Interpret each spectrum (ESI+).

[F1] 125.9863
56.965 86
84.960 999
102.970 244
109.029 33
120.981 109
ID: Likely calcium adduct ion: CaC3H4NO2+. Eluted at 1.3 min.

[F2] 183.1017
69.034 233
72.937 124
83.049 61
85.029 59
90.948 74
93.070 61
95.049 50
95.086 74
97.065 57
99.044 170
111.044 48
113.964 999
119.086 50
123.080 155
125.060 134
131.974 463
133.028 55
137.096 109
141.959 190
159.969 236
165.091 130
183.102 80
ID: C10H15O3+; most likely C10H14O3 as [M+H]+. No structure assigned. Much of the strong signal is not assigned to this ion. Eluted at 1.2 min.

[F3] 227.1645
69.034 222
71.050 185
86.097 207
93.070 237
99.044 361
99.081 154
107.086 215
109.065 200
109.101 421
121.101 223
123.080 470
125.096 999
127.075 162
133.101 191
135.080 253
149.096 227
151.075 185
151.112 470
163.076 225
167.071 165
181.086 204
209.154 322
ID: Precursor loses H2O to 209.154. Small ions: 151.112 C10H15O+, 125.096 C8H13O+, 109.101 C8H13+, 109.065 C7H9O+, 107.086 C8H11+, 99.081 C6H11O+, 93.070 C7H9+, 71.050 C4H7O+, 69.034 C4H5O+. Formula: undetermined. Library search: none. Eluted at 1.5 min.

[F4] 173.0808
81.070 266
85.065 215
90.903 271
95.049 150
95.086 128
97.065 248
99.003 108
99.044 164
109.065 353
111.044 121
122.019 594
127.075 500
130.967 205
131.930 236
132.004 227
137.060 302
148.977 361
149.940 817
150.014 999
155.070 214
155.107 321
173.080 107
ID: Ion formula probably C8H13O4+. Much of the strong signal is not assigned to this ion. Eluted at 1.2 min.

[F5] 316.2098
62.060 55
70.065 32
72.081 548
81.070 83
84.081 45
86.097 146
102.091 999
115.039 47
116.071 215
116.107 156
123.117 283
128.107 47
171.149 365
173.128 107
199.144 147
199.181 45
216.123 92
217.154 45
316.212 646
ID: C16H30NO5+; most likely C16H29NO5 as [M+H]+. No structure assigned. This scan alone may not settle the call. Eluted at 1.5 min.
Structure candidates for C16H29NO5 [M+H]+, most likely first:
  COC(=O)CCC(=O)OCCN1C(C)(C)CC(O)CC1(C)C: 0.26
  C=C(CC(=O)OC)OOCCN1C(C)(C)CC(O)CC1(C)C: 0.05
  COC(=O)CCC(=O)OCCN1C(C)(C)CCC(O)C1(C)C: 0.04
  COC(=O)CCC(=O)OC1CC(C)(C)N(CCO)C(C)(C)C1 (in silico): 0.03
  none of these: 0.62
Assigned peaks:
  316.212 = C16H30NO5+ (precursor)
  216.123 = C10H18NO4+ (loss of C6H12O)
  128.107 = C7H14NO+ (loss of C9H16O4)
  116.107 = C6H14NO+
  116.071 = C5H10NO2+
  115.039 = C5H7O3+
  102.091 = C5H12NO+
  86.097 = C5H12N+
  84.081 = C5H10N+
  81.070 = C6H9+
  72.081 = C4H10N+
  62.060 = C2H8NO+

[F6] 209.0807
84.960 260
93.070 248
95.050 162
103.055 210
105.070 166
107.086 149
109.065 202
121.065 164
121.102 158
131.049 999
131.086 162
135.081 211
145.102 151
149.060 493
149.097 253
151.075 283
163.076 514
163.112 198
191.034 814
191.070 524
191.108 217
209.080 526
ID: C11H13O4+; most likely C11H12O4 as [M+H]+. No structure assigned. Eluted at 1.4 min.
Assigned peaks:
  209.080 = C11H13O4+ (precursor)
  191.070 = C11H11O3+ (loss of H2O)
  163.076 = C10H11O2+ (loss of CH2O2)
  151.075 = C9H11O2+ (loss of C2H2O2)
  149.060 = C9H9O2+ (loss of C2H4O2)
  135.081 = C9H11O+ (loss of C2H2O3)
  131.049 = C9H7O+ (loss of C2H6O3)
  121.065 = C8H9O+ (loss of C3H4O3)
  109.065 = C7H9O+ (loss of C4H4O3)
  107.086 = C8H11+ (loss of C3H2O4)
  105.070 = C8H9+ (loss of C3H4O4)
  103.055 = C8H7+ (loss of C3H6O4)
  95.050 = C6H7O+ (loss of C5H6O3)
  93.070 = C7H9+ (loss of C4H4O4)

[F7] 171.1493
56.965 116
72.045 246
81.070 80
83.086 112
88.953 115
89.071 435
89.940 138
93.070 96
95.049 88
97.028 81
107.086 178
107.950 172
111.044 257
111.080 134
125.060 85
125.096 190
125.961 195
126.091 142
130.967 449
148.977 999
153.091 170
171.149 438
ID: The ion is C9H19N2O+. This scan alone may not settle the call. Much of the strong signal is not assigned to this ion. Eluted at 1.4 min.

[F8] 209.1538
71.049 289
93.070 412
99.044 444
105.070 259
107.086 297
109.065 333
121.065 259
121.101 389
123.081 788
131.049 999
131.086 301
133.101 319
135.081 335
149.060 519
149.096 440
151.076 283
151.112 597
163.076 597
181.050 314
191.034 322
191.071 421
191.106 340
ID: The ion is C13H21O2+. Eluted at 1.5 min.
Structure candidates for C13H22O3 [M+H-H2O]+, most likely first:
  9-Epiblumenol B, CC1=CC(=O)CC(C)(C)C1(O)CCC(C)O: 0.15
  none of these: 0.85
Assigned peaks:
  151.112 = C10H15O+ (loss of C3H6O)
  151.076 = C9H11O2+ (loss of C4H10)
  149.096 = C10H13O+ (loss of C3H8O)
  135.081 = C9H11O+ (loss of C4H10O)
  123.081 = C8H11O+ (loss of C5H10O)
  121.065 = C8H9O+ (loss of C5H12O)
  109.065 = C7H9O+ (loss of C6H12O)
  107.086 = C8H11+ (loss of C5H10O2)
  105.070 = C8H9+ (loss of C5H12O2)
  99.044 = C5H7O2+ (loss of C8H14)
  93.070 = C7H9+ (loss of C6H12O2)
  71.049 = C4H7O+ (loss of C9H14O)

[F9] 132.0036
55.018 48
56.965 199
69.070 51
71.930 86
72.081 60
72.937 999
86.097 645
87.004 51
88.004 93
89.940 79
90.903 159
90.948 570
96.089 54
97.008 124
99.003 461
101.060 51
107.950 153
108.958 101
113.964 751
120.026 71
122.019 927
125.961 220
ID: Formula: undetermined. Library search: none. Eluted at 1.2 min.

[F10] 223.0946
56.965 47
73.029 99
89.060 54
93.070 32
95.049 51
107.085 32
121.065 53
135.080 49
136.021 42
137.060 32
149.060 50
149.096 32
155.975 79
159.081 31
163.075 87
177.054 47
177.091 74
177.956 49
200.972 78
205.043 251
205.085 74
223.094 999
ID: Ion formula probably C10H16NaO4+. This ion alone may not settle the call. Eluted at 1.5 min.

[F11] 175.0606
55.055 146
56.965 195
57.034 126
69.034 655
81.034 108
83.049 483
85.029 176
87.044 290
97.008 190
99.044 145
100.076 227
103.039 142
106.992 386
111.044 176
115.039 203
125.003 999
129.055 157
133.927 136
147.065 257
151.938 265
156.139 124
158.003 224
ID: The ion is C7H11O5+. Eluted at 1.4 min.
Structure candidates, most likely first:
  O=COC1COC2C(O)COC12 as [M+H]+: 0.29
  O=COC(CO)C1OCC(O)C1O as [M+H-H2O]+: 0.06
  [2-(3,4-dihydroxyoxolan-2-yl)-2-hydroxyethyl] formate, O=COCC(O)C1OCC(O)C1O as [M+H-H2O]+: 0.03
  none of these: 0.62
Assigned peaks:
  147.065 = C6H11O4+ (loss of CO)
  129.055 = C6H9O3+ (loss of CH2O2)
  115.039 = C5H7O3+ (loss of C2H4O2)
  111.044 = C6H7O2+ (loss of CH2O2 + H2O)
  103.039 = C4H7O3+ (loss of C3H4O2)
  99.044 = C5H7O2+ (loss of C2H4O3)
  87.044 = C4H7O2+ (loss of C3H4O3)
  85.029 = C4H5O2+ (loss of C3H6O3)
  83.049 = C5H7O+ (loss of C2H4O4)
  81.034 = C5H5O+ (loss of C2H6O4)
  69.034 = C4H5O+ (loss of C3H6O4)
  57.034 = C3H5O+ (loss of C4H6O4)
  55.055 = C4H7+ (loss of C3H4O5)

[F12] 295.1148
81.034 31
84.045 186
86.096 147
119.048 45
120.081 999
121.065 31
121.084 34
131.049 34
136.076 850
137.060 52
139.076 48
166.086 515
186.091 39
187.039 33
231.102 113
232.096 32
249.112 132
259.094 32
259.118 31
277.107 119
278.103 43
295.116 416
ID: Small ions: 136.076 C8H10NO+, 120.081 C8H10N+, 86.096 C5H12N+, 84.045 C4H6NO+. Commonly read as 136.076 (tyrosine immonium), 120.081 (phenylalanine immonium), 84.045 (glutamate or glutamine fragment), though other structures fit. Ranked ion formulas (unconfirmed): C10H19N2O8+ 0.12; C11H23N2O3S2+ 0.11. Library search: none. Eluted at 1.4 min.

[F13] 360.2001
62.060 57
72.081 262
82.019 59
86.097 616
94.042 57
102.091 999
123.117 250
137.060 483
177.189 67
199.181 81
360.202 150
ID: Ion formula probably C17H30NO7+. This scan alone may not settle the call. Eluted at 1.2 min.
Assigned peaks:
  360.202 = C17H30NO7+ (precursor)
  137.060 = C8H9O2+
  102.091 = C5H12NO+
  86.097 = C5H12N+
  72.081 = C4H10N+
  62.060 = C2H8NO+

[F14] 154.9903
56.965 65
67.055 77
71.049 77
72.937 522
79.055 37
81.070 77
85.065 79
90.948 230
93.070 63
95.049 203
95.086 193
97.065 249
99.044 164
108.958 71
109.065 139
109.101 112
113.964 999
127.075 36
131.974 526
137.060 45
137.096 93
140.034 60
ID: Likely iron adduct ion: FeC4H7N2O+. Eluted at 1.4 min.

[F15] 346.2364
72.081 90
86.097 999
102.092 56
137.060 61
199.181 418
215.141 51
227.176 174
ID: Small ions: 137.060 C8H9O2+, 102.092 C5H12NO+, 86.097 C5H12N+, 72.081 C4H10N+. Commonly read as 86.097 (leucine or isoleucine immonium), though other structures fit. Formula: undetermined. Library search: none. Eluted at 1.3 min.

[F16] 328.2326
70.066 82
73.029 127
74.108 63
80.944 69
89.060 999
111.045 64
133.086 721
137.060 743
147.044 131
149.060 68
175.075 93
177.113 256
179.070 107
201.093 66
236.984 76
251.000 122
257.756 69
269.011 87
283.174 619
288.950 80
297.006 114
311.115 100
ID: Tentatively CCOCCOCCOCCOCCOCCOCCO (C14H30O7, [M+NH4]+). Class: Organooxygen compounds. This scan alone may not settle the call. Eluted at 1.3 min.
Structure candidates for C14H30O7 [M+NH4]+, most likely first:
  CCOCCOCCOCCOCCOCCOCCO: 0.55
  none of these: 0.45
Assigned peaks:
  283.174 = C12H27O7+ (loss of C2H7N)
  177.113 = C8H17O4+ (loss of C6H17NO3)
  149.060 = C9H9O2+ (loss of C5H25NO5)
  137.060 = C8H9O2+ (loss of C6H25NO5)
  111.045 = C6H7O2+
  89.060 = C4H9O2+
  73.029 = C3H5O2+

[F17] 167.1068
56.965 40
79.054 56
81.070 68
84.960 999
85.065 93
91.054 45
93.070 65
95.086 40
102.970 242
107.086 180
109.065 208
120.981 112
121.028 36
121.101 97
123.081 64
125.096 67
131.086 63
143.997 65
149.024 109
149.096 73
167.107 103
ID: C10H15O2+; most likely C10H14O2 as [M+H]+. No structure assigned. Much of the strong signal is not assigned to this ion. Eluted at 1.4 min.

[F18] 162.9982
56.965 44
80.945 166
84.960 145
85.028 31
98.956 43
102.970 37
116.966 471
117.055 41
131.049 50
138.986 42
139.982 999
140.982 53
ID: Reads as inorganic or metal-containing ion. Eluted at 1.2 min.

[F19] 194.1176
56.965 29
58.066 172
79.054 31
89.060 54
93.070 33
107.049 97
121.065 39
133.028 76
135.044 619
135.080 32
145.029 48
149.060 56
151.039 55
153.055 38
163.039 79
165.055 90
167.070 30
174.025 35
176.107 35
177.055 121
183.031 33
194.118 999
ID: C11H16NO2+; most likely C11H15NO2 as [M+H]+. No structure assigned. Eluted at 1.5 min.
Assigned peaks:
  194.118 = C11H16NO2+ (precursor)
  176.107 = C11H14NO+ (loss of H2O)
  149.060 = C9H9O2+ (loss of C2H7N)
  135.080 = C9H11O+ (loss of C2H5NO)
  135.044 = C8H7O2+ (loss of C3H9N)
  121.065 = C8H9O+ (loss of C3H7NO)
  107.049 = C7H7O+ (loss of C4H9NO)
  93.070 = C7H9+ (loss of C4H7NO2)
  79.054 = C6H7+ (loss of C5H9NO2)
  58.066 = C3H8N+ (loss of C8H8O2)

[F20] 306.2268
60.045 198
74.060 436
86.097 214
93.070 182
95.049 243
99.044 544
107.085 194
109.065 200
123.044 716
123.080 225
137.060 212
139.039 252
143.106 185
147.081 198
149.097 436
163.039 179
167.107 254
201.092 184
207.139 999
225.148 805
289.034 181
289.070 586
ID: Small ions: 107.085 C8H11+, 99.044 C5H7O2+, 93.070 C7H9+, 86.097 C5H12N+, 74.060 C3H8NO+, 60.045 C2H6NO+. Commonly read as 86.097 (leucine or isoleucine immonium), though other structures fit. Formula: undetermined. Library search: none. Eluted at 1.5 min.

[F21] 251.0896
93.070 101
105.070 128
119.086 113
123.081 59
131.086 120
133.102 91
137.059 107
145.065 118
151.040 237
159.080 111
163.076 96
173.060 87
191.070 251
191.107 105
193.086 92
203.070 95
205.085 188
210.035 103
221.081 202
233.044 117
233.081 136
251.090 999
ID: Ion formula probably C11H16NaO5+. This ion alone may not settle the call. Eluted at 1.5 min.
Assigned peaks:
  251.090 = C11H16NaO5+ (precursor)
  193.086 = C11H13O3+ (loss of H3NaO2)
  191.070 = C11H11O3+ (loss of H5NaO2)
  173.060 = C11H9O2+ (loss of H7NaO3)
  163.076 = C10H11O2+ (loss of CH5NaO3)
  159.080 = C11H11O+ (loss of H5NaO4)
  151.040 = C8H7O3+ (loss of C3H9NaO2)
  145.065 = C10H9O+ (loss of CH7NaO4)
  137.059 = C8H9O2+ (loss of C3H7NaO3)
  123.081 = C8H11O+ (loss of C3H5NaO4)
  119.086 = C9H11+ (loss of C2H5NaO5)
  105.070 = C8H9+ (loss of C3H7NaO5)
  93.070 = C7H9+ (loss of C4H7NaO5)

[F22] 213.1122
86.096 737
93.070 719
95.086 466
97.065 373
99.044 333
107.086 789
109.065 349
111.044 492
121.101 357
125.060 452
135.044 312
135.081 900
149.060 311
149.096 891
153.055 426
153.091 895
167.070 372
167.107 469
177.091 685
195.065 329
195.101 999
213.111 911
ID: Precursor loses H2O to 195.101, 2 H2O to 177.091, C2H4O2 to 153.091, CH2O2 + H2O to 149.096. Small ions: 153.055 C8H9O3+, 135.081 C9H11O+, 125.060 C7H9O2+, 109.065 C7H9O+, 107.086 C8H11+, 99.044 C5H7O2+, 97.065 C6H9O+, 95.086 C7H11+, 93.070 C7H9+. Formula: undetermined. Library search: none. Eluted at 1.5 min.

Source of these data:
Source given for the study: environmental samples
Instrument: Q Exactive
Preparation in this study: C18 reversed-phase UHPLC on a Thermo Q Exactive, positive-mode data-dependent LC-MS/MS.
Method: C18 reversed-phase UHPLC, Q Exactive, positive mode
Project: EMP 500 Metabolomics
Keywords: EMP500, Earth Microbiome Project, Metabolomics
